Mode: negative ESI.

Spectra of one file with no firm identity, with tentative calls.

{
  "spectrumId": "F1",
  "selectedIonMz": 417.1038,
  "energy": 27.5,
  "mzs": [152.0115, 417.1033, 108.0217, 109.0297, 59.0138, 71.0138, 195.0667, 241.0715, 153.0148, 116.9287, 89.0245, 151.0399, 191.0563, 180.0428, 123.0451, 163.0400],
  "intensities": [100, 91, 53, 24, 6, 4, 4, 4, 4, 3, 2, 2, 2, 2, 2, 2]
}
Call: [M-H]- of C17H22O12; a weak lead is O=C(O)c1cc(OC2OCC(O)C(O)C2OC2OCC(O)(CO)C2O)ccc1O or something close to it. (p = 0.52).
Peak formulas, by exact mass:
417.1033: C17H21O12- precursor
152.0115: C7H4O4-•
109.0297: C6H5O2-
108.0217: C6H4O2-•
71.0138: C3H3O2-
59.0138: C2H3O2-
Candidates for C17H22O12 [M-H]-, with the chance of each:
O=C(O)c1cc(OC2OCC(O)C(O)C2OC2OCC(O)(CO)C2O)ccc1O, p=0.30
other, p=0.70

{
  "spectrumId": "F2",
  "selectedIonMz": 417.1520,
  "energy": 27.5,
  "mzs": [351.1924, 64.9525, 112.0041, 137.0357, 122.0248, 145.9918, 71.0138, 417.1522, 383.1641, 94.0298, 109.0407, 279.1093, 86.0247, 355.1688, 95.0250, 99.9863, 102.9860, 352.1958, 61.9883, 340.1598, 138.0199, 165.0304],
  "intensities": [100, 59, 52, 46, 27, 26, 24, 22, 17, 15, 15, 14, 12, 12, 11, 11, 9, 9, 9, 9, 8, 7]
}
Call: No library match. Formula candidates: C18H29N2O5S2-, score 0.43. Losses from the precursor: H2S to 383.1641. Low-mass fragments fit 165.0304 C7H5N2O3-, 112.0041 C4H2NO3-, 109.0407 C5H5N2O-, 95.0250 C4H3N2O-, 94.0298 C5H4NO-, 86.0247 C3H4NO2-, 71.0138 C3H3O2-.

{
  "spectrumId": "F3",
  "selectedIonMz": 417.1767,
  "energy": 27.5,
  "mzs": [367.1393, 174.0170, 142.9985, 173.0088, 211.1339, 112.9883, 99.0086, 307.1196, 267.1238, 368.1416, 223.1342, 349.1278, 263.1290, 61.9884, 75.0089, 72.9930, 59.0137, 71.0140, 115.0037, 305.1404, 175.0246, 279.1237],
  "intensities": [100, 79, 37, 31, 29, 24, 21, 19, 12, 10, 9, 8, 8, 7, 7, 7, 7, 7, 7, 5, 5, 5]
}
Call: Likely formula C19H30O10 ([M-H]-, ion C19H29O10-). (p = 0.95).
Peak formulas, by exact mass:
307.1196: C16H19O6-
305.1404: C17H21O5-
279.1237: C15H19O5-
267.1238: C14H19O5-
263.1290: C15H19O4-
223.1342: C13H19O3-
211.1339: C12H19O3-
175.0246: C6H7O6-
174.0170: C6H6O6-•
173.0088: C6H5O6-
142.9985: C5H3O5-
115.0037: C4H3O4-
112.9883: C4HO4-
99.0086: C4H3O3-
75.0089: C2H3O3-
72.9930: C2HO3-
71.0140: C3H3O2-
59.0137: C2H3O2-

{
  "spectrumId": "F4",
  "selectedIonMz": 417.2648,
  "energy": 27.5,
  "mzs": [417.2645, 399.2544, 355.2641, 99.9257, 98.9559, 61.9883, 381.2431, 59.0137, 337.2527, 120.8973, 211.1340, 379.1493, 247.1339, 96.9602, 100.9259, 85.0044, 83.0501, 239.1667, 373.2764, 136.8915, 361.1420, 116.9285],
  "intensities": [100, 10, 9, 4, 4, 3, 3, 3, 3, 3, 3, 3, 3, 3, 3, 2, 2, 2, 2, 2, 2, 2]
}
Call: Composition C25H37O5-; not identified further.

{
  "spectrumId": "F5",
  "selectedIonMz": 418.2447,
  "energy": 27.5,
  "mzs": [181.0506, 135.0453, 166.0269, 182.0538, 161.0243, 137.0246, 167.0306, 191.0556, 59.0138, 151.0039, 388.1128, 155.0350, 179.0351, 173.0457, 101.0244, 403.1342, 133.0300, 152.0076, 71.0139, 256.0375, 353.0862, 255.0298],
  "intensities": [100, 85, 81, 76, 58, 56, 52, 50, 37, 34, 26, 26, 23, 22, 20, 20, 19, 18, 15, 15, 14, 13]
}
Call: Best ion formula, uncertain: C20H36NO8-. (p = 0.58).
Peak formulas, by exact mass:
191.0556: C7H11O6-
181.0506: C9H9O4-
179.0351: C9H7O4-
173.0457: C7H9O5-
166.0269: C8H6O4-•
161.0243: C9H5O3-
155.0350: C7H7O4-
137.0246: C7H5O3-
135.0453: C8H7O2-
133.0300: C8H5O2-
101.0244: C4H5O3-
71.0139: C3H3O2-
59.0138: C2H3O2-

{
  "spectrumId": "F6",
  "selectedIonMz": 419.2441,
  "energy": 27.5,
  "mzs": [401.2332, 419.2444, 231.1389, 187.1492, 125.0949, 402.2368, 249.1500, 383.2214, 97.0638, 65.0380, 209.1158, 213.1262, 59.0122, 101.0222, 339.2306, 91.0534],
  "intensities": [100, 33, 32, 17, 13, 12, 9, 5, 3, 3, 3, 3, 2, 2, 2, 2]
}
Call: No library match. Formula candidates: C24H35O6-, score 0.96. The first would be C24H36O6 as [M-H]-. Under C24H35O6-: peaks explained: 401.2332 C24H33O5-, 249.1500 C15H21O3-, 231.1389 C15H19O2-, 187.1492 C14H19-. Losses from the precursor: H2O to 401.2332.

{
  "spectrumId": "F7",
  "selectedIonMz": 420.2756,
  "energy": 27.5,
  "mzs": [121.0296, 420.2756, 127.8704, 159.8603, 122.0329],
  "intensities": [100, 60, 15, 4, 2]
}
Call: Best ion formula, uncertain: C24H38NO5-. (p = 0.71).
Peak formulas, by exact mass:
420.2756: C24H38NO5- precursor
121.0296: C7H5O2-

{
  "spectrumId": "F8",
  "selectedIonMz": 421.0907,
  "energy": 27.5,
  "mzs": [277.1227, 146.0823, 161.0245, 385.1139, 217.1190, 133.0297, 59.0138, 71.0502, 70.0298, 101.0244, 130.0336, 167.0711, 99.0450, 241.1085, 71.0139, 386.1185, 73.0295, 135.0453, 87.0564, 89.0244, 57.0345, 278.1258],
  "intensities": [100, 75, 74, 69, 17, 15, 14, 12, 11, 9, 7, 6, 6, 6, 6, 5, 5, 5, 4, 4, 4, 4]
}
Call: Best ion formula, uncertain: C17H22ClO10-.

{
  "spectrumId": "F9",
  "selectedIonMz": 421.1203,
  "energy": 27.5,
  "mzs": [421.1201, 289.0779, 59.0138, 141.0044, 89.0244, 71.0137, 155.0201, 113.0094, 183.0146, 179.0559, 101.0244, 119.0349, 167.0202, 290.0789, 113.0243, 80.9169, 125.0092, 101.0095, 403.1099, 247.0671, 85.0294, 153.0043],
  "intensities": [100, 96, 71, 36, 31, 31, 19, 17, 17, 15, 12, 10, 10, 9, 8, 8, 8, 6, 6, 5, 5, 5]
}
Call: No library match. No formula scored well. Losses from the precursor: C5H8O4 to 289.0779. Low-mass fragments fit 113.0243 C5H5O3-, 101.0244 C4H5O3-, 89.0244 C3H5O3-, 85.0294 C4H5O2-, 71.0137 C3H3O2-, 59.0138 C2H3O2-. Commonly read as 89.0244 (lactate), though other structures fit.

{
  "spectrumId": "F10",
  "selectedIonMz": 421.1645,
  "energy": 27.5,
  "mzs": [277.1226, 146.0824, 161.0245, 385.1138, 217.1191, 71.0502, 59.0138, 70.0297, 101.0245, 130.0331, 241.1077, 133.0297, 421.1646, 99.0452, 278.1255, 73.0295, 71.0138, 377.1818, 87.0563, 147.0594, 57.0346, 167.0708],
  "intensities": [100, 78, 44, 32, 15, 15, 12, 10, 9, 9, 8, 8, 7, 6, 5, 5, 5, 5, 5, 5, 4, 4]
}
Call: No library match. No formula scored well. Low-mass fragments fit 146.0824 C6H12NO3-, 101.0245 C4H5O3-, 99.0452 C5H7O2-, 73.0295 C3H5O2-, 71.0502 C4H7O-, 70.0297 C3H4NO-, 59.0138 C2H3O2-.

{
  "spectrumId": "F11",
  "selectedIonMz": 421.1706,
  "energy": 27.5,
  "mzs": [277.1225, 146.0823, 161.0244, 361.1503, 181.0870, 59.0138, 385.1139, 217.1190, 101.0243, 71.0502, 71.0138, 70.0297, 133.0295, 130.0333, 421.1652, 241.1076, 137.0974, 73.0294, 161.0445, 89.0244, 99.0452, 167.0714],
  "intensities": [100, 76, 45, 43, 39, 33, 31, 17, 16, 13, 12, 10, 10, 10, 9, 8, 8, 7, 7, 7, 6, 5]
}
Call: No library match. No formula scored well. Losses from the precursor: C2H4O2 to 361.1503. Low-mass fragments fit 146.0823 C6H12NO3-, 137.0974 C9H13O-, 101.0243 C4H5O3-, 99.0452 C5H7O2-, 89.0244 C3H5O3-, 73.0294 C3H5O2-, 71.0502 C4H7O-, 71.0138 C3H3O2-, 70.0297 C3H4NO-, 59.0138 C2H3O2-.

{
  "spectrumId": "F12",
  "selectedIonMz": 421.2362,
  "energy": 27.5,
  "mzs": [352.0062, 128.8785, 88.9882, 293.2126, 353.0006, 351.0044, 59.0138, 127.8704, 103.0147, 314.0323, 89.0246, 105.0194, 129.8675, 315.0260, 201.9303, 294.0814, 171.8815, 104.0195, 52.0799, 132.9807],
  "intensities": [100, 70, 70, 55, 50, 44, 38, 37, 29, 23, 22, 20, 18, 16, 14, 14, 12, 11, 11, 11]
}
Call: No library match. No formula scored well. Low-mass fragments fit 105.0194 C3H5O4-, 89.0246 C3H5O3-, 59.0138 C2H3O2-. Commonly read as 89.0246 (lactate), though other structures fit.

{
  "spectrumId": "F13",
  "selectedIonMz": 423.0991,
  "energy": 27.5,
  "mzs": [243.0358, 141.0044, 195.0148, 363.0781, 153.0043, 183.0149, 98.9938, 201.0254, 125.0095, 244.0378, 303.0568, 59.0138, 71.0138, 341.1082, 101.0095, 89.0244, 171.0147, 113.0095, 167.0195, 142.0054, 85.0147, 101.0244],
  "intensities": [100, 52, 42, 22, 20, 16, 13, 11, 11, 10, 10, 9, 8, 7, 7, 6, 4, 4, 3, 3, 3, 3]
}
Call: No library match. No formula scored well. Losses from the precursor: C2H4O2 to 363.0781, C6H12O6 to 243.0358, C12H20O10 to 98.9938. Low-mass fragments fit 89.0244 C3H5O3-, 71.0138 C3H3O2-, 59.0138 C2H3O2-.

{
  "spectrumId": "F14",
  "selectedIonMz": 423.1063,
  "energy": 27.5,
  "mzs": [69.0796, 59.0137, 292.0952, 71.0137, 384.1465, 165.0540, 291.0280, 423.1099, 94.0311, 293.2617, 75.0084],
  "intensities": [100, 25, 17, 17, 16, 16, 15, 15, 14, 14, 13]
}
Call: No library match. No formula scored well. Low-mass fragments fit 71.0137 C3H3O2-, 59.0137 C2H3O2-.

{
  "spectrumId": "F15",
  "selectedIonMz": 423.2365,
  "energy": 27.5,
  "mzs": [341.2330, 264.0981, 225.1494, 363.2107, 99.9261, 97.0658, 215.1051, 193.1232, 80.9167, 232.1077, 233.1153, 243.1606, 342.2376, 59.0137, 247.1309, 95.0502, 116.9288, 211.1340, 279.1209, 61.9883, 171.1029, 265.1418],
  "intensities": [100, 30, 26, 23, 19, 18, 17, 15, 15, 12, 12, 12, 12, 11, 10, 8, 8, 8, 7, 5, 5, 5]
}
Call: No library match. No formula scored well. Low-mass fragments fit 171.1029 C9H15O3-, 97.0658 C6H9O-, 95.0502 C6H7O-, 59.0137 C2H3O2-.
